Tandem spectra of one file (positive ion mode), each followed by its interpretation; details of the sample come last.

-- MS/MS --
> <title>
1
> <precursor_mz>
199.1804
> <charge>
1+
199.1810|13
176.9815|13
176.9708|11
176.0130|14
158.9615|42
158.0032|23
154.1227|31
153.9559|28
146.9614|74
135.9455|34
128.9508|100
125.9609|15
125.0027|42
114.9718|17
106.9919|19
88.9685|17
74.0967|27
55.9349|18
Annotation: Best ion formula, uncertain: C11H23N2O+. A better scan would help confirm this. Some main peaks are unassigned, so the spectrum may be mixed. Retention time: 0.9 min.

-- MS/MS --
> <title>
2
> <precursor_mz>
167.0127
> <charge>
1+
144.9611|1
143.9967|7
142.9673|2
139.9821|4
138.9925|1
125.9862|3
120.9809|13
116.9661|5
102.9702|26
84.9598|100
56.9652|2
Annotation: Likely inorganic or metal-containing ion. (p = 0.80). Retention time: 1.6 min.

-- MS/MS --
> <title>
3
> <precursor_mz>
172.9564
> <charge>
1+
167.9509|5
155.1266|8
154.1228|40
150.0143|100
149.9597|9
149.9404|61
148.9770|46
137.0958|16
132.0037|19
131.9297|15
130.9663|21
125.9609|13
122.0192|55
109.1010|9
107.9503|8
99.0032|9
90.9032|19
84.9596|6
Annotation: Likely inorganic or metal-containing ion. (p = 0.80). Retention time: 1.6 min.

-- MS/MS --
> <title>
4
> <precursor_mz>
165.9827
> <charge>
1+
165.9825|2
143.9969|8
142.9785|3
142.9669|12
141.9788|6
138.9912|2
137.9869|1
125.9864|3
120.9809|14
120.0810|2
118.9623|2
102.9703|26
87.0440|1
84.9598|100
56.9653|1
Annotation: Likely inorganic or metal-containing ion. (p = 0.80). Retention time: 0.5 min.

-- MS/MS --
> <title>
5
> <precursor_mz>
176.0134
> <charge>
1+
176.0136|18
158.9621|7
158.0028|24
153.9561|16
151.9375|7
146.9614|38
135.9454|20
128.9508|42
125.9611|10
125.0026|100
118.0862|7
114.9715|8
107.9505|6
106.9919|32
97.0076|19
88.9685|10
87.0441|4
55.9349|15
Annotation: Neutral losses: H2O to 158.0028. No confident formula. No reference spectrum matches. Retention time: 0.7 min.

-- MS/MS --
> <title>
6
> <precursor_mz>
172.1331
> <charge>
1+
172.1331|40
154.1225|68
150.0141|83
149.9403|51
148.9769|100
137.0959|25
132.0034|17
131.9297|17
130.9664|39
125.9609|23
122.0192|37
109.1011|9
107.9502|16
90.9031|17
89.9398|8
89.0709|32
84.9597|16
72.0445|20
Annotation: Composition C9H18NO2+; not identified further. Some main peaks are unassigned, so the spectrum may be mixed. Retention time: 1.7 min.

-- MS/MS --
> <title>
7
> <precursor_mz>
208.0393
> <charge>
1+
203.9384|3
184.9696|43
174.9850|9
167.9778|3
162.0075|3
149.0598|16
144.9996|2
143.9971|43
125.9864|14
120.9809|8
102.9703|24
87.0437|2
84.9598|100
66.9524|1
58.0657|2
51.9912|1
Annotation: Reads as calcium adduct ion (CaC7H10N3O2+). (p = 0.66). Retention time: 0.9 min.

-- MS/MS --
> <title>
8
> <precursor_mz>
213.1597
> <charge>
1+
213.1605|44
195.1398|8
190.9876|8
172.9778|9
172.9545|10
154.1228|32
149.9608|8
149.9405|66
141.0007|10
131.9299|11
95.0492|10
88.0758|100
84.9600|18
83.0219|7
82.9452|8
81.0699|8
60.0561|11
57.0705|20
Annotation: Ion C11H21N2O2+, likely [M+H]+ of C11H20N2O2; structure open. (p = 0.86). Retention time: 0.4 min.
Peaks:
- 213.1605: C11H21N2O2+ precursor
- 154.1228: C9H16NO+ loss of C2H5NO
- 95.0492: C6H7O+
- 88.0758: C4H10NO+
- 81.0699: C6H9+
- 57.0705: C4H9+
Structure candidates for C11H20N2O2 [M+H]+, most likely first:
- N-cyclohexylmorpholine-4-carboxamide, O=C(NC1CCCCC1)N1CCOCC1 39%
- not listed 61%

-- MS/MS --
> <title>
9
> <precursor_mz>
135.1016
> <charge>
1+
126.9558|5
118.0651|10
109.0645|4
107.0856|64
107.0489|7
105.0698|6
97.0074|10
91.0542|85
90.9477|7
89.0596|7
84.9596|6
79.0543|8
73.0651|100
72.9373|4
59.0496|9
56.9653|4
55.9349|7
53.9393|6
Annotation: Ion C6H15O3+, likely [M+H]+ of C6H14O3; structure open. Retention time: 0.7 min.

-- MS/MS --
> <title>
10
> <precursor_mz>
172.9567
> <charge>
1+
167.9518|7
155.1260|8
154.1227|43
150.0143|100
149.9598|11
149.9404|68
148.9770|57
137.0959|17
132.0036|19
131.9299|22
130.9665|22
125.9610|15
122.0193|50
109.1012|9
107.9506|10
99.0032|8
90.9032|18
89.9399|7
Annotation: Likely inorganic or metal-containing ion. (p = 0.80). Retention time: 0.4 min.

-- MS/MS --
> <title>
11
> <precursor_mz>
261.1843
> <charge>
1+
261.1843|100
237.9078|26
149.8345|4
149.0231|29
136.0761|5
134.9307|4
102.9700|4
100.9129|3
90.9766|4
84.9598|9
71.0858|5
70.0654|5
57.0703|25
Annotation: No confident formula. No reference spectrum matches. Retention time: 1.5 min.

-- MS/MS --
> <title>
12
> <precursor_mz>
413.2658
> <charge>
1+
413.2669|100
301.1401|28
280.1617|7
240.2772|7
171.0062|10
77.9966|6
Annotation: [M+Na]+ of C24H38O4; a weak lead is Diisooctyl phthalate, CC(C)CCCCCOC(=O)c1ccccc1C(=O)OCCCCCC(C)C or something close to it. (p = 0.62). Retention time: 1.4 min.
Peaks:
- 413.2669: C24H38NaO4+ precursor
- 301.1401: C16H22NaO4+
Structure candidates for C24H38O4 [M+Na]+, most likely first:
- Dioctyl Phthalate, CCCCCCCCOC(=O)c1ccccc1C(=O)OCCCCCCCC 30%
- Diisooctyl phthalate, CC(C)CCCCCOC(=O)c1ccccc1C(=O)OCCCCCC(C)C 9%
- CCCCCCC(C)OC(=O)c1ccccc1C(=O)OC(C)CCCCCC 4%
- not listed 57%

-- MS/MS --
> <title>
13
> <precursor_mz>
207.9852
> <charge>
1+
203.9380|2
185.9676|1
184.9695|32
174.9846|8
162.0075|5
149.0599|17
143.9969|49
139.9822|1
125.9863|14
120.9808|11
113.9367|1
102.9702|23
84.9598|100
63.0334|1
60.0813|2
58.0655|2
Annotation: Likely inorganic or metal-containing ion. (p = 0.80). Retention time: 0.4 min.

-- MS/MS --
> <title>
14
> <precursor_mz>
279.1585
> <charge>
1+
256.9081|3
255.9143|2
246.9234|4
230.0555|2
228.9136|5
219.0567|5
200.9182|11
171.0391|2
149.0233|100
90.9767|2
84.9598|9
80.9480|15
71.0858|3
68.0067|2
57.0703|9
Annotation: Ion C16H23O4+, likely [M+H]+ of C16H22O4; structure open. A better scan would help confirm this. (p = 0.81). Retention time: 1.7 min.
Peaks:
- 149.0233: C8H5O3+
- 57.0703: C4H9+
Structure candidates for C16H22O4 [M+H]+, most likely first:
- Octyl hydrogen phthalate, CCCCCCCCOC(=O)c1ccccc1C(=O)O 26%
- Diisobutyl phthalate, CC(C)COC(=O)c1ccccc1C(=O)OCC(C)C 11%
- Dibutyl phthalate, CCCCOC(=O)c1ccccc1C(=O)OCCCC 7%
- not listed 56%

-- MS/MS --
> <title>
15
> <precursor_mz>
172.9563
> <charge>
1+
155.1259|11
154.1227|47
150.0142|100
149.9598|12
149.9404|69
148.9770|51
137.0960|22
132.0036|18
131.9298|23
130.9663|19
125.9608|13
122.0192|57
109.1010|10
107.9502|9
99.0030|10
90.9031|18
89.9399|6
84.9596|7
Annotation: Likely inorganic or metal-containing ion. (p = 0.80). Retention time: 1.1 min.

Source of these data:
MS platform: Q Exactive
Run details: run type: blank; method: C18 RP UHPLC positive, Q Exactive
Dataset: Neurogerm Core buffer-stored samples.
Accession: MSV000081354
